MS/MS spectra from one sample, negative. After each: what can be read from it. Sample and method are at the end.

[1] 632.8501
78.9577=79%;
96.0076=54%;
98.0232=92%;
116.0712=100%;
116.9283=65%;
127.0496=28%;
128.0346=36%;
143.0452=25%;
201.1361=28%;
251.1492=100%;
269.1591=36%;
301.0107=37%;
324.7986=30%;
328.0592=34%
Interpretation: Small ions: 143.0452 C5H7N2O3-, 128.0346 C5H6NO3-, 127.0496 C5H7N2O2-, 116.0712 C5H10NO2-, 96.0076 C4H2NO2-.

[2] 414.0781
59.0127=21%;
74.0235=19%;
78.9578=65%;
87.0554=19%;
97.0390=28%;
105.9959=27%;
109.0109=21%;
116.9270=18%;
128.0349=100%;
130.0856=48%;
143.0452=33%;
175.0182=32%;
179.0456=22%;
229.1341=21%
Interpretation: Small ions: 143.0452 C5H7N2O3-, 128.0349 C5H6NO3-, 87.0554 C3H7N2O-, 74.0235 C2H4NO2-, 59.0127 C2H3O2-.

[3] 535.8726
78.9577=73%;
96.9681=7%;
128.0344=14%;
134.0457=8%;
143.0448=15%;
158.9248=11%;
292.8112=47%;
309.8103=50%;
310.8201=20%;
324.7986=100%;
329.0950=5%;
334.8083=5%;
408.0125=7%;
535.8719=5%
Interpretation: Likely inorganic or metal-containing ion.

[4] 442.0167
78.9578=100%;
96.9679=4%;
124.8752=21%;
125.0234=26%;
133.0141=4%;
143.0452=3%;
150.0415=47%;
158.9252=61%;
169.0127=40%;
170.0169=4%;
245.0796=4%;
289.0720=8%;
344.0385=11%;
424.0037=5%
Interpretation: [M-H]- of C10H15N5O11P2, probably Guanosine diphosphate, Nc1nc(=O)c2ncn(C3OC(COP(=O)(O)OP(=O)(O)O)C(O)C3O)c2[nH]1. Class: Purine nucleotides.
Fragment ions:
- 78.9578 = O3P- metaphosphate
- 96.9679 = H2O4P- dihydrogen phosphate
- 125.0234 = C6H5O3-
- 150.0415 = C5H4N5O- (piece *n1cnc2c(=O)nc(N)[nH]c21)
- 245.0796 = C8H14N4O3P-
- 344.0385 = C10H11N5O7P- (piece *P(=O)(O)OCC1OC(n2cnc3c(=O)nc(N)[nH]c32)C(O)C1O)
- 424.0037 = C10H12N5O10P2-
Chance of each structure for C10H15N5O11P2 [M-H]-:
- 0.78 Guanosine diphosphate, Nc1nc(=O)c2ncn(C3OC(COP(=O)(O)OP(=O)(O)O)C(O)C3O)c2[nH]1
- 0.22 not listed

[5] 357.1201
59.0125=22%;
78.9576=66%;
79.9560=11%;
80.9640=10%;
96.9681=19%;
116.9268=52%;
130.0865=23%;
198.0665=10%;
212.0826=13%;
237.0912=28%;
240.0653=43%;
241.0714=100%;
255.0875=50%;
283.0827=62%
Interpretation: Tentative composition C17H17N4O5-. Class: Pteridines and derivatives.
Fragment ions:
- 198.0665 = C11H8N3O-
- 212.0826 = C14H12O2-•
- 240.0653 = C14H10NO3-
- 241.0714 = C12H9N4O2-
- 255.0875 = C13H11N4O2-

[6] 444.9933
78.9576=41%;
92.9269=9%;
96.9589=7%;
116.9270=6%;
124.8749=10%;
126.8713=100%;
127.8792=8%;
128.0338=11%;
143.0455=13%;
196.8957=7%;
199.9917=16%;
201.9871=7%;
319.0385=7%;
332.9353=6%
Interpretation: Small ions: 143.0455 C5H7N2O3-, 128.0338 C5H6NO3-.

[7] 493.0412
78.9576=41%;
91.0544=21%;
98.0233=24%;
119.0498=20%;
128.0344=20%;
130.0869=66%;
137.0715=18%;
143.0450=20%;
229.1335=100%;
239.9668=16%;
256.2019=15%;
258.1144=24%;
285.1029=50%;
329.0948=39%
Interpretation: Small ions: 143.0450 C5H7N2O3-, 137.0715 C7H9N2O-, 130.0869 C6H12NO2-, 128.0344 C5H6NO3-, 98.0233 C4H4NO2-, 91.0544 C7H7-.

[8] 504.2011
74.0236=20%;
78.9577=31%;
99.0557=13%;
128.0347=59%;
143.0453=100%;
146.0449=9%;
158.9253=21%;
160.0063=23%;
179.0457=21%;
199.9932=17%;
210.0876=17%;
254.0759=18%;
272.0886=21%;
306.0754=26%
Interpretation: Small ions: 146.0449 C5H8NO4-, 143.0453 C5H7N2O3-, 128.0347 C5H6NO3-, 99.0557 C4H7N2O-, 74.0236 C2H4NO2-.

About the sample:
Study organism: Rattus norvegicus
Instrument: Thermo Q Exactive HF-X Orbitrap
Method: negative ion mode, reversed phase HSS T3
This injection: chromatography: Reversed phase; ACQUITY UPLC HSS T3 (100 x 2.1mm,1.8um); material: Rat H9C2 cell line
Study: The metabolic effects of succinylation and desuccinylation of HADHB at lysine 292
Repository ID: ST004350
